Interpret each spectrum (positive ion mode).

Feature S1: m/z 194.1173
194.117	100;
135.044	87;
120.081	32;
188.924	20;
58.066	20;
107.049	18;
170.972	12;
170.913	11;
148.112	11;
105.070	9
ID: Likely formula C11H15NO2 ([M+H]+, ion C11H16NO2+). (p = 0.77). tR 0.3 min.
Annotated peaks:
  58.066 = C3H8N+ loss of C8H8O2
  105.070 = C8H9+ loss of C3H7NO2
  107.049 = C7H7O+ loss of C4H9NO
  120.081 = C8H10N+ loss of C3H6O2
  135.044 = C8H7O2+ loss of C3H9N
  148.112 = C10H14N+ loss of CH2O2
  194.117 = precursor

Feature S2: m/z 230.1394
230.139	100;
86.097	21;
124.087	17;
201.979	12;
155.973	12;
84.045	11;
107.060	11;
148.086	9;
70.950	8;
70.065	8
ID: Ion formula probably C12H16N5+. The call may need more than this one scan. (p = 0.76). tR 0.3 min.
Annotated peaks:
  70.065 = C4H8N+ loss of C8H8N4
  86.097 = C5H12N+ loss of C7H4N4
  107.060 = C6H7N2+ loss of C6H9N3
  124.087 = C6H10N3+ loss of C6H6N2
  148.086 = C8H10N3+ loss of C4H6N2
  230.139 = precursor

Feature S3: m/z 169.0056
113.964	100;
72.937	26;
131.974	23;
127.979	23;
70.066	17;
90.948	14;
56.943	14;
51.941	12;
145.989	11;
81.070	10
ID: Likely inorganic or metal-containing ion. (p = 0.80). tR 0.3 min.

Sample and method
Instrument: Q Exactive Plus
Preparation in this study: Standard at 10 uM in 100% LC-MS-grade methanol, run on a C8 column, Q Exactive Plus.
Material: octadecenamide
Extract: 100% LC-MS-grade methanol
Run type: standard
Method: C8 column, Q Exactive Plus
Dose: 10 uM
Dataset: Wildling Project Octadecenamide Standard
Tags: Microbiome, Diet
MassIVE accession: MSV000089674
